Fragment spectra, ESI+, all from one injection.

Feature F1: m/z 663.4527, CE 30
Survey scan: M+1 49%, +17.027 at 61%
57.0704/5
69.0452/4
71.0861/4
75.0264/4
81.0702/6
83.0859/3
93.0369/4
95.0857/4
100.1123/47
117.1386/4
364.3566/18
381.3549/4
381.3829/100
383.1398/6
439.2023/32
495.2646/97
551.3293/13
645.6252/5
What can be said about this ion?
Likely formula C42H63O4P ([M+H]+, ion C42H64O4P+). Retention time: 1181 s.

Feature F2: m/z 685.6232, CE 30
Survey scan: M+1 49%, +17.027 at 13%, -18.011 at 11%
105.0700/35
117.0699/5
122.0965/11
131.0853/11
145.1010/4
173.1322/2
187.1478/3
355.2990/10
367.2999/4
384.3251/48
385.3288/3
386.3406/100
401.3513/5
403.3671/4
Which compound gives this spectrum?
Tentative composition C44H81N2O3+. Retention time: 1181 s.

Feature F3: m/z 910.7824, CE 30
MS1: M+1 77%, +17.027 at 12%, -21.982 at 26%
67.0548/51 C5H7+
69.0704/55 C5H9+
71.0861/36 C5H11+
81.0702/86 C6H9+
83.0860/49 C6H11+
85.1017/30 C6H13+
93.0703/38 C7H9+
95.0858/100 C7H11+
97.1015/46 C7H13+
107.0857/36 C8H11+
109.1015/46 C8H13+
111.1168/30 C8H15+
121.1012/22 C9H13+
123.1170/32 C9H15+
133.1011/21 C10H13+
135.1168/45 C10H15+
163.1480/22 C12H19+
701.3661/35
Best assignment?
Tentative composition C58H104NO6+. Retention time: 1185 s.

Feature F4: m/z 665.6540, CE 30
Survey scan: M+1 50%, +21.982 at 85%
81.0702/9 C6H9+
95.0859/9 C7H11+
100.1123/65 C6H14N+
105.0700/68 C8H9+
117.0698/41 C9H9+
122.0964/13 C8H12N+
131.0853/52 C10H11+
145.1008/20 C11H13+
159.1166/10 C12H15+
173.1321/11 C13H17+
201.1634/9 C15H21+
355.2985/29
364.3565/16
366.3723/16 C24H48NO+
381.3829/70
383.3986/70
384.3250/100
647.6409/10
Identity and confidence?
Likely formula C42H84N2O3 ([M+H]+, ion C42H85N2O3+). (p = 0.78). Retention time: 1186 s.
Ranked candidates for C42H84N2O3 [M+H]+: CCCCCCCCCCCCCCCCCC(=O)NCCCCCCNC(=O)CCCCCCCCCCC(O)CCCCCC (in silico), p=0.11; none of these, p=0.89

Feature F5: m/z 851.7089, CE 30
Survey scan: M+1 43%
69.0703/49 C5H9+
71.0860/44 C5H11+
81.0703/92 C6H9+
83.0859/97 C6H11+
95.0858/65 C7H11+
97.1014/100 C7H13+
109.1013/73 C8H13+
135.1165/81 C10H15+
343.1671/46
382.6822/46
416.7480/46
547.4696/53 C33H64NaO4+
569.4506/50
631.4459/47
635.6962/45
700.2661/75
824.3257/43
851.7135/54 C53H96NaO6+ precursor
Best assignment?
Likely formula C53H96O6 ([M+Na]+, ion C53H96NaO6+). A better scan would help confirm this. (p = 0.88). Retention time: 1179 s.

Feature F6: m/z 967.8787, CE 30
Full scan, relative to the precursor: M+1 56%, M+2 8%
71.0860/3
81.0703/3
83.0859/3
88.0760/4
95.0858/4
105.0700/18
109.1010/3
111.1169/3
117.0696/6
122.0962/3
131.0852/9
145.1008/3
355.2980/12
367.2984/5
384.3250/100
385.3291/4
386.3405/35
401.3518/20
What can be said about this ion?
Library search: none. No confident formula. Small ions: 131.0852 C10H11+, 117.0696 C9H9+, 105.0700 C8H9+. Retention time: 1183 s.

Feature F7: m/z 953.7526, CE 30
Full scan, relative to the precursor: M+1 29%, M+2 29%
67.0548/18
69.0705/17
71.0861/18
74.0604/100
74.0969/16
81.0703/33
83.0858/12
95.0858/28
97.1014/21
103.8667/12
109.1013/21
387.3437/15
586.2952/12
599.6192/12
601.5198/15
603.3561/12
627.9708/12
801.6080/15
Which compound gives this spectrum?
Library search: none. No confident formula. Small ions: 109.1013 C8H13+, 97.1014 C7H13+, 95.0858 C7H11+, 83.0858 C6H11+, 81.0703 C6H9+, 74.0969 C4H12N+, 74.0604 C3H8NO+, 67.0548 C5H7+. Retention time: 1184 s.

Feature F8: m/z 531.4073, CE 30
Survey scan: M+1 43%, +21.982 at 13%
57.0705/28 C4H9+
69.0451/8
69.0704/11 C5H9+
71.0861/25 C5H11+
73.0289/27 C3H5O2+
83.0861/5 C6H11+
85.1015/16 C6H13+
97.0836/5
97.1012/10 C7H13+
105.0007/100 C3H5O2S+
123.0110/7 C3H7O3S+
184.8855/5
228.1582/5
440.0414/6
Which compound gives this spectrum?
Likely CCCCCCCCCCCCOC(=O)CCSCCC(=O)OCCCCCCC(O)CCCCC or a close isomer (C30H58O5S, [M+H]+). Likely class: Carboxylic acids and derivatives. (p = 0.85). Retention time: 1186 s.
Ranked candidates for C30H58O5S [M+H]+: Didodecyl 3,3'-sulphinylbispropionate, CCCCCCCCCCCCOC(=O)CC[S+]([O-])CCC(=O)OCCCCCCCCCCCC, p=0.30; CCCCCCCCCCCCOC(=O)CCSCCC(=O)OCCCCCCC(O)CCCCC, p=0.05; CCCCCCCCCCCCOC(=O)CCSCC(O)C(=O)OCCCCCCCCCCCC, p=0.04; CC(C)CCCCCCCCCOC(=O)CC[S+]([O-])CCC(=O)OCCCCCCCCCC(C)C (in silico), p=0.03; CCCCCCCCCCCCOC(=O)CCSCCC(=O)OCCCCCCCCCCCCO (in silico), p=0.03; none of these, p=0.55

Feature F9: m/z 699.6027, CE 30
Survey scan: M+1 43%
69.0453/9 C3H5N2+
81.0704/8 C6H9+
95.0858/10 C7H11+
97.1015/8 C7H13+
105.0700/95 C8H9+
109.1012/13 C8H13+
117.0699/9 C9H9+
122.0963/51 C8H12N+
131.0853/25 C10H11+
145.1012/12 C11H13+
355.2986/18
358.3105/8 C24H40NO+
367.3000/10 C26H39O+
382.3107/8 C26H40NO+
384.3250/100
400.3203/55 C26H42NO2+
401.3520/15 C26H45N2O+
417.3469/41 C26H45N2O2+
What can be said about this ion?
Tentative composition C44H79N2O4+. (p = 0.64). Retention time: 1181 s.
Ranked candidates for C44H78N2O4 [M+H]+: CCCCCCC(O)CC=CCCCCCCCC(=O)NCc1cccc(CNC(=O)CCCCCCCCCCC(O)CCCCCC)c1 (in silico), p=0.15; none of these, p=0.85

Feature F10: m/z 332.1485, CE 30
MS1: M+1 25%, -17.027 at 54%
57.0323/4
73.9013/4
149.0595/100 C9H9O2+
252.9982/4
281.2371/4
293.3427/4
What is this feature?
Tentative composition C18H22NO5+. (p = 0.80). Retention time: 1181 s.

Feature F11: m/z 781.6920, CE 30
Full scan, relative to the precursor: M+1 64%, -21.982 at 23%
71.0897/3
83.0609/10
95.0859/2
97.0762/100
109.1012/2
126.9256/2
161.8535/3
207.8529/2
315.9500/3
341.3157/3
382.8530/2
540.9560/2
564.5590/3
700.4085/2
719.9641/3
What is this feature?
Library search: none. No confident formula. Small ions: 97.0762 C5H9N2+, 83.0609 C4H7N2+. Retention time: 1185 s.

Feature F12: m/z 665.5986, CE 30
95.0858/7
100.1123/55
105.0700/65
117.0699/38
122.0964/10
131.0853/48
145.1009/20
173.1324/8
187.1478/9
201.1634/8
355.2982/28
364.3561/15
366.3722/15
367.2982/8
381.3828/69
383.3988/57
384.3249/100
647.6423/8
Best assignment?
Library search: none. No confident formula. Small ions: 173.1324 C13H17+, 145.1009 C11H13+, 131.0853 C10H11+, 122.0964 C8H12N+, 117.0699 C9H9+, 105.0700 C8H9+, 100.1123 C6H14N+, 95.0858 C7H11+. The spectrum may be mixed. Retention time: 1184 s.

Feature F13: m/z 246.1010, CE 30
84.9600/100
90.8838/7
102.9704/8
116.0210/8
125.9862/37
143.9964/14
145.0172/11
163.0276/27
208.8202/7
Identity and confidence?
Likely calcium adduct ion: CaC9H20NO4+. (p = 0.85). Retention time: 1180 s.

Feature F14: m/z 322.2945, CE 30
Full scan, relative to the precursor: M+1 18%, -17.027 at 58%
57.0704/41 C4H9+
71.0860/35 C5H11+
89.0601/100
115.1161/21
133.0859/24
135.9223/18
138.1210/22
141.9449/18
151.0964/62 C6H15O4+
157.0929/18
157.8534/21
161.9333/23
227.1155/21
277.1877/21
299.0622/28
Annotation?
Tentatively 2-[2-(2-undecoxyethoxy)ethoxy]ethanol, CCCCCCCCCCCOCCOCCOCCO or a related isomer (C17H36O4, [M+NH4]+). A better scan would help confirm this. (p = 0.67). Retention time: 1179 s.
Ranked candidates for C17H36O4 [M+NH4]+: 2-[2-(2-undecoxyethoxy)ethoxy]ethanol, CCCCCCCCCCCOCCOCCOCCO, p=0.67; none of these, p=0.33

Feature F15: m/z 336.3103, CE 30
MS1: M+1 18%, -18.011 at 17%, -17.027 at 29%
57.0704/21 C4H9+
78.8842/13
81.0703/14 C6H9+
89.0600/71
92.0624/14 C7H8+•
95.0856/16 C7H11+
151.0963/52 C6H15O4+
156.0634/13
161.8713/13
184.7867/13
186.8624/12
211.9544/100
211.9665/24
Annotation?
Ion formula C18H42NO4+; adduct and structure open. (p = 0.98). Retention time: 1182 s.

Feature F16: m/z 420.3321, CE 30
57.0705/14 C4H9+
71.0860/9 C5H11+
85.1017/5 C6H13+
129.0181/5 C5H5O4+
149.0225/6
161.1579/5
171.1375/100 C10H19O2+
191.0795/6
207.9867/5
Annotation?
Likely Triethylene glycol bis(2-ethylhexanoate), CCCCC(CC)C(=O)OCCOCCOCCOC(=O)C(CC)CCCC or a close isomer (C22H42O6, [M+NH4]+). (p = 0.71). Retention time: 1183 s.
Ranked candidates for C22H42O6 [M+NH4]+: Triethylene glycol bis(2-ethylhexanoate), CCCCC(CC)C(=O)OCCOCCOCCOC(=O)C(CC)CCCC, p=0.37; none of these, p=0.63

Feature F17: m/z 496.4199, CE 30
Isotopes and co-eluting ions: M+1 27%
57.0706/9 C4H9+
89.0601/100
97.0260/7
110.9259/7
111.9853/7
133.0858/59
177.1120/11
189.1527/8
283.1757/12 C12H27O7+
330.3541/7
360.3849/7
485.5831/7
Identity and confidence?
Likely formula C26H54O7 ([M+NH4]+, ion C26H58NO7+). (p = 0.88). Retention time: 1185 s.
Ranked candidates for C26H54O7 [M+NH4]+: 3,6,9,12,15,18-Hexaoxadotriacontan-1-ol, CCCCCCCCCCCCCCOCCOCCOCCOCCOCCOCCO, p=0.30; CCCCCCCCCCCCC(C)OCCOCCOCCOCCOCCOCCO (in silico), p=0.07; none of these, p=0.63

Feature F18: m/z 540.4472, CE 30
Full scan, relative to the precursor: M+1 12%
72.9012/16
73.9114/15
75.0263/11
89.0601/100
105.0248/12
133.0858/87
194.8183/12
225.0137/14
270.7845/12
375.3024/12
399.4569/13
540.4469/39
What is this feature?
Tentatively CCCCCCCCCCCCCCOCCOCCOCCOCCOCCOCCOCCO or a related isomer (C28H58O8, [M+NH4]+). A better scan would help confirm this. (p = 0.53). Retention time: 1185 s.
Ranked candidates for C28H58O8 [M+NH4]+: CCCCCCCCCCCCCCOCCOCCOCCOCCOCCOCCOCCO, p=0.53; none of these, p=0.47

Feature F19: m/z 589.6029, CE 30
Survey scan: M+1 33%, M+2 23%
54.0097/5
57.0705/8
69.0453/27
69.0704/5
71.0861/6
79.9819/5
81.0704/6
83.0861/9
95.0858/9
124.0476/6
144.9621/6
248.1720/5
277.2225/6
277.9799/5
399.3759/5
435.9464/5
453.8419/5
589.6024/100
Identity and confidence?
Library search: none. Ranked ion formulas (unconfirmed): C39H77N2O+, score 0.23. Small ions: 95.0858 C7H11+, 83.0861 C6H11+, 81.0704 C6H9+, 71.0861 C5H11+, 69.0704 C5H9+, 69.0453 C3H5N2+. Retention time: 1180 s.

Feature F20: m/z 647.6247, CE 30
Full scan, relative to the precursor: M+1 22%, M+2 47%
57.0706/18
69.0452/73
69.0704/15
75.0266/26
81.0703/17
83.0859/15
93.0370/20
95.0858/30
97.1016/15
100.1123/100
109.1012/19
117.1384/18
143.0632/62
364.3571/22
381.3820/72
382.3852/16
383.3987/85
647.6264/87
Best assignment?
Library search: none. No confident formula. Small ions: 117.1384 C6H17N2+, 109.1012 C8H13+, 100.1123 C6H14N+, 97.1016 C7H13+, 95.0858 C7H11+, 83.0859 C6H11+, 81.0703 C6H9+, 69.0704 C5H9+, 69.0452 C3H5N2+. Retention time: 1181 s.

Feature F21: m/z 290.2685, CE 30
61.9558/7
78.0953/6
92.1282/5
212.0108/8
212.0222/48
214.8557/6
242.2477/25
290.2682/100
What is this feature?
Tentative composition C16H36NO3+. Retention time: 1181 s.

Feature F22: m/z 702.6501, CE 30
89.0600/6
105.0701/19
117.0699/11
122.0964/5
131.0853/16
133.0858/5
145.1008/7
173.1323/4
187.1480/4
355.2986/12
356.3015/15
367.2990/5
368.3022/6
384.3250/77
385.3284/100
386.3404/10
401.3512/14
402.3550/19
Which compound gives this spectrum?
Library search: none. No confident formula. Small ions: 145.1008 C11H13+, 131.0853 C10H11+, 122.0964 C8H12N+, 117.0699 C9H9+, 105.0701 C8H9+, 89.0600 C4H9O2+. The spectrum may be mixed. Retention time: 1185 s.

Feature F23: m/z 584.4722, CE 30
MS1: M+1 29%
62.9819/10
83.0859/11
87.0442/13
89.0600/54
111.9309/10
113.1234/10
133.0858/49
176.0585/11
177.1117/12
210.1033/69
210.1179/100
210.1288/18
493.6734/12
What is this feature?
Likely formula C30H62O9 ([M+NH4]+, ion C30H66NO9+). Retention time: 1183 s.

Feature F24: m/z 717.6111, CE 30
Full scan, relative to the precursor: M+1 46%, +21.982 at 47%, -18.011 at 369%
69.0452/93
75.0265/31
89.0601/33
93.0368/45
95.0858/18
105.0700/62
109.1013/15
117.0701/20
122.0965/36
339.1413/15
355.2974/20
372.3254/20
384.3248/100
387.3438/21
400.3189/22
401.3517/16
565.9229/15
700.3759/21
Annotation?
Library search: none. No confident formula. Small ions: 122.0965 C8H12N+, 117.0701 C9H9+, 109.1013 C8H13+, 105.0700 C8H9+, 95.0858 C7H11+, 89.0601 C4H9O2+, 69.0452 C3H5N2+. Retention time: 1184 s.

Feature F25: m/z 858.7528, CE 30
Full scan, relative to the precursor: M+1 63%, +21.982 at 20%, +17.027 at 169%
67.0547/53 C5H7+
69.0704/50 C5H9+
71.0861/39 C5H11+
81.0702/85 C6H9+
83.0860/38 C6H11+
85.1015/19 C6H13+
93.0702/23 C7H9+
95.0858/100 C7H11+
97.1015/40 C7H13+
107.0858/19 C8H11+
109.1013/68 C8H13+
111.1171/23 C8H15+
121.1014/35 C9H13+
123.1168/55 C9H15+
133.1012/23 C10H13+
135.1165/25 C10H15+
561.4862/30
701.8785/20
Identity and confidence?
Tentative composition C54H100NO6+. Retention time: 1184 s.

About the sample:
Mass spectrometer: Thermo Q Exactive HF-X Orbitrap
Preparation in this study: Plasma fractionated by FPLC (Superose 6); lipids extracted with MTBE/methanol/water with SPLASH internal standard; reversed-phase C30 LC-MS, Q Exactive HF-X, polarity switching, 200-1400 m/z.
Method: reversed phase C30, polarity switching
Run type: pooled QC
Sample metadata: sample source: Plasma VLDL Fraction; sec fraction: QC Pool; chromatography: Reversed phase; Thermo Accucore C30 (150 x 2.1 mm, 2.6 µm)
Study: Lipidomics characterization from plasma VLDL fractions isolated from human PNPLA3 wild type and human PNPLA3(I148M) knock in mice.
